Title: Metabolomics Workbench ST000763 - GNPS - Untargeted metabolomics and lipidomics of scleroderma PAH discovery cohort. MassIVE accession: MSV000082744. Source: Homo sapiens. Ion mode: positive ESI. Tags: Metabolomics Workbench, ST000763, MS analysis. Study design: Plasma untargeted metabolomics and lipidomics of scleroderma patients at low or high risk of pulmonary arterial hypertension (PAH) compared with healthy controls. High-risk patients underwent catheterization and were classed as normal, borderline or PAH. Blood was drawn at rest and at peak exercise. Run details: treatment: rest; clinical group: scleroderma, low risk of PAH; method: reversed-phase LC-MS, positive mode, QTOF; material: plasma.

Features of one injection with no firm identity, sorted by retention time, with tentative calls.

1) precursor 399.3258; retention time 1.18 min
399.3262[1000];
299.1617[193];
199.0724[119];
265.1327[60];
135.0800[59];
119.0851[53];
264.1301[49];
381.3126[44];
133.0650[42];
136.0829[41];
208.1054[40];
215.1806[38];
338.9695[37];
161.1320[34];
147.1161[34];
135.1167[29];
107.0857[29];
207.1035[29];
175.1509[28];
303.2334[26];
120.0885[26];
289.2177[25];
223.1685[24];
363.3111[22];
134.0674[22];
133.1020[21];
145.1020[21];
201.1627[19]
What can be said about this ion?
Tentative composition C27H43O2+.

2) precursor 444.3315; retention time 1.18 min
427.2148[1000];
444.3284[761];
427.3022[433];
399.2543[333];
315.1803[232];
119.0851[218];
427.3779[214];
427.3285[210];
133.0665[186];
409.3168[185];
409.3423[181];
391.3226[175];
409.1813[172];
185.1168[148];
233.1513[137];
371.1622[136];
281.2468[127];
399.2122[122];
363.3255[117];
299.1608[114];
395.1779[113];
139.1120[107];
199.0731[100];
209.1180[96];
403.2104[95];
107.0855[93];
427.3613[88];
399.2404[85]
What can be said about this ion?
By mass alone: 119.0851 C9H11+, 107.0855 C8H11+. No formula scored well. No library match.

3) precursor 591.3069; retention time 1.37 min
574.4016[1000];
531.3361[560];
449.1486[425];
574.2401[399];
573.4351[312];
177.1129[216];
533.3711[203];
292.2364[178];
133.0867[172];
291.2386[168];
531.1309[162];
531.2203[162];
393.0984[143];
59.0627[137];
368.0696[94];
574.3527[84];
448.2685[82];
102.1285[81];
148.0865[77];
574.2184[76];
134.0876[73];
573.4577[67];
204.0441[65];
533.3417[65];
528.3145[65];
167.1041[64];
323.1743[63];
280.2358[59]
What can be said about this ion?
By mass alone: 133.0867 C6H13O3+, 102.1285 C6H16N+. Possible markers: 133.0867 (polyethylene glycol unit). No formula scored well. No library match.

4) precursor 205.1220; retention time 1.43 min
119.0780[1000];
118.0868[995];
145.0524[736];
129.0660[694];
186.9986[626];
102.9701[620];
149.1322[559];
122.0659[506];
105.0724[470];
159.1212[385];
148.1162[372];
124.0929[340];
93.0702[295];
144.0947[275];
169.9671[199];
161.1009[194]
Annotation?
Tentative composition C13H17O2+. This spectrum alone may not be enough to confirm it.

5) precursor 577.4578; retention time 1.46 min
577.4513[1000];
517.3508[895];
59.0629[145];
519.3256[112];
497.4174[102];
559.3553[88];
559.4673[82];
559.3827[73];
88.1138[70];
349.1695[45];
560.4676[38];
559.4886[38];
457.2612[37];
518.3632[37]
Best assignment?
Tentative composition C34H61N2O5+. Another ion of the same compound would help confirm this.

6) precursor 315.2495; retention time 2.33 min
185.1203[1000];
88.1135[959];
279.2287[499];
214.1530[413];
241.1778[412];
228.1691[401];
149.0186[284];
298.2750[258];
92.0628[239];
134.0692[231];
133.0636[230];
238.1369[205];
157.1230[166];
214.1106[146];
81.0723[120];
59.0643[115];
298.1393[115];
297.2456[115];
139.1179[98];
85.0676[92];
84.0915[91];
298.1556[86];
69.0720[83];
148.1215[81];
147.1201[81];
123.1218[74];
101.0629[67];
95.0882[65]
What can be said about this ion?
Neutral losses: 2 H2O to 279.2287. No formula scored well. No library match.

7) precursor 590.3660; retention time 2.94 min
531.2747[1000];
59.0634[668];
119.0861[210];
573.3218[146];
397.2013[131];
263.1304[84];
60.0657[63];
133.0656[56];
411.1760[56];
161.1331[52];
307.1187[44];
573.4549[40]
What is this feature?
By mass alone: 161.1331 C12H17+, 119.0861 C9H11+. No formula scored well. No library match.

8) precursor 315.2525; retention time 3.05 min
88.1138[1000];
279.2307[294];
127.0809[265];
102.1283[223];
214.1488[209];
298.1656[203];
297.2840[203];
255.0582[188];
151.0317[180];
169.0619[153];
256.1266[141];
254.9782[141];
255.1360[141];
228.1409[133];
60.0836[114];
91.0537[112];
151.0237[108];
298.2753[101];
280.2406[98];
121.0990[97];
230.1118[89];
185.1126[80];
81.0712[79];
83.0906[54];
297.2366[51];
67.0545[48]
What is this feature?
Tentative composition C18H35O4+. This spectrum alone may not be enough to confirm it.

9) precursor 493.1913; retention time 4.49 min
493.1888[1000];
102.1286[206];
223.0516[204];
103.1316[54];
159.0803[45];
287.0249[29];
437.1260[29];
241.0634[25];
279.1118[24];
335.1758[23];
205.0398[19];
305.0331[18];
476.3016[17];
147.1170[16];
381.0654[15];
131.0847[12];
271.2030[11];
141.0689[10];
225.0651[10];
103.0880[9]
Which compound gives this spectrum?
Likely formula C25H34O6P2 ([M+H]+, ion C25H35O6P2+). Confidence 0.82.
Assigned peaks: 493.1888 precursor; 437.1260 C21H27O6P2+ (loss of C4H8); 381.0654 C17H19O6P2+; 305.0331 C11H15O6P2+; 287.0249 C11H13O5P2+; 279.1118 C8H25O6P2+; 223.0516 C11H12O3P+; 205.0398 C4H15O5P2+; 159.0803 C11H11O+; 147.1170 C11H15+
Ranked candidates for C25H34O6P2 [M+H]+: CC(C)(C)c1ccccc1OP1OCC2(CO1)COP(Oc1ccccc1C(C)(C)C)OC2: 23%; CC(C)(C)c1ccc(OP2OCC3(COP(Oc4ccccc4)OC3)CO2)c(C(C)(C)C)c1 (in silico): 13%; none of these: 64%

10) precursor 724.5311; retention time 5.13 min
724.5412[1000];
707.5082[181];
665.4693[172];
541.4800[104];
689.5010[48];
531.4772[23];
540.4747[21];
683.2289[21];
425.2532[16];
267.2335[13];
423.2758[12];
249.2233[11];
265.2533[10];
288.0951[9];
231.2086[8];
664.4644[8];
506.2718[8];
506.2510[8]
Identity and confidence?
Neutral losses: NH3 to 707.5082. No formula scored well. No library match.

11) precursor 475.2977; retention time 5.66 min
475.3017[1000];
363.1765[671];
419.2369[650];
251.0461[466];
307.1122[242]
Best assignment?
Likely formula C28H43O4P ([M+H]+, ion C28H44O4P+). Confidence 0.99.
Assigned peaks: 475.3017 precursor; 419.2369 C24H36O4P+ (loss of C4H8); 251.0461 C12H12O4P+
Ranked candidates for C28H43O4P [M+H]+: bis(2,4-ditert-butylphenyl) hydrogen phosphate, CC(C)(C)c1ccc(OP(=O)(O)Oc2ccc(C(C)(C)C)cc2C(C)(C)C)c(C(C)(C)C)c1: 36%; none of these: 64%

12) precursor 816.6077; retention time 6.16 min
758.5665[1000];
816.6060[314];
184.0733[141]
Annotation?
Tentative composition C45H87NO9P+. Another ion of the same compound would help confirm this. Confidence 0.53.
Assigned peaks: 816.6060 precursor; 758.5665 C42H81NO8P+ (loss of C3H6O); 184.0733 C5H15NO4P+

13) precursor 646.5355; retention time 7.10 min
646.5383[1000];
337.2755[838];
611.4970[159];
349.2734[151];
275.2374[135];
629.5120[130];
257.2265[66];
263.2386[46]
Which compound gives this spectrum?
Tentative composition C40H72NO5+.
Assigned peaks: 646.5383 precursor; 629.5120 C40H69O5+ (loss of NH3); 349.2734 C22H37O3+; 337.2755 C21H37O3+; 275.2374 C19H31O+; 263.2386 C18H31O+; 257.2265 C19H29+

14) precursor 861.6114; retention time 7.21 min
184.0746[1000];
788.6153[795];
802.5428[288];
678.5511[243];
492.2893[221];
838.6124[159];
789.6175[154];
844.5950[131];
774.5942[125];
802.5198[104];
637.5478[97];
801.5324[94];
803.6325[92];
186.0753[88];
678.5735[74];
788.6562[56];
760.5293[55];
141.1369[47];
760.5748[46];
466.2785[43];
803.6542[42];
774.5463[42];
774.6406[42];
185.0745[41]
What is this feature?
Tentatively the lipid PE 44:8 (C49H82NO8P, [M+NH4]+). Confidence 0.56.
Assigned peaks: 802.5428 C46H77NO8P+ (loss of C3H9N); 774.5463 C45H77NO7P+ (loss of C4H9NO); 760.5293 C44H75NO7P+; 492.2893 C27H43NO5P+; 186.0753 C8H12NO4+; 184.0746 C5H15NO4P+

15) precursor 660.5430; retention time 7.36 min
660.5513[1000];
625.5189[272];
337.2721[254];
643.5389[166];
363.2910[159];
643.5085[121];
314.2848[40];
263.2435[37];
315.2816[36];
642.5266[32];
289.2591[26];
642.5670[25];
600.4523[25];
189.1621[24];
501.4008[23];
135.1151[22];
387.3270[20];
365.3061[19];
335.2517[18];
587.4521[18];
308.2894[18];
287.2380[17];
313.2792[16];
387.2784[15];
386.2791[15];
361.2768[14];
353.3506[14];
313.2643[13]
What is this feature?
Tentative composition C41H72NO5+. The selected precursor is its M+2 isotope peak.

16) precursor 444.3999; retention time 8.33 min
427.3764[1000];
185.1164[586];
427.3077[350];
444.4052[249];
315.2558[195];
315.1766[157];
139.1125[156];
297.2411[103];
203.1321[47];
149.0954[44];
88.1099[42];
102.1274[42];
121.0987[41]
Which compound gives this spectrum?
Neutral losses: NH3 to 427.3764. By mass alone: 139.1125 C9H15O+. No formula scored well. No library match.

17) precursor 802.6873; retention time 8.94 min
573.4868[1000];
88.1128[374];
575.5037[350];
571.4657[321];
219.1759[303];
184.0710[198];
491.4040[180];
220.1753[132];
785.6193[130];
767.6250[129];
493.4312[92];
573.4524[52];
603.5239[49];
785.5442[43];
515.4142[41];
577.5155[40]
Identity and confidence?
Tentative composition C50H92NO6+. Confidence 0.76.
Assigned peaks: 575.5037 C37H67O4+; 573.4868 C37H65O4+; 573.4524 C36H61O5+; 219.1759 C15H23O+

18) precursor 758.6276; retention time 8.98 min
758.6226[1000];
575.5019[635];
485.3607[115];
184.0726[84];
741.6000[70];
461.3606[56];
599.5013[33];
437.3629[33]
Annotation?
Tentative formulas, best first: C47H84NO6+, score 0.86; C42H84N3O8+, score 0.11. The first would be C47H80O6 as [M+NH4]+. Under C47H84NO6+: main product ions: 741.6000 C47H81O6+, 599.5013 C39H67O4+, 575.5019 C37H67O4+, 485.3607 C31H49O4+, 461.3606 C29H49O4+, 437.3629 C27H49O4+. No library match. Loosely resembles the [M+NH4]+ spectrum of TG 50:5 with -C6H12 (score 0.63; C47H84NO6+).

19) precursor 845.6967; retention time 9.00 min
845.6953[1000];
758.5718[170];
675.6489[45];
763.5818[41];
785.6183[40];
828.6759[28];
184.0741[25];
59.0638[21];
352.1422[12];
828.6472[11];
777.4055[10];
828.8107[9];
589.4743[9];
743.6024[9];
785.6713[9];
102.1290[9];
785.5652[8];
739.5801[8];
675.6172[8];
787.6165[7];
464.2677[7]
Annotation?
Neutral losses: NH3 to 828.6759. By mass alone: 102.1290 C6H16N+. No formula scored well. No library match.
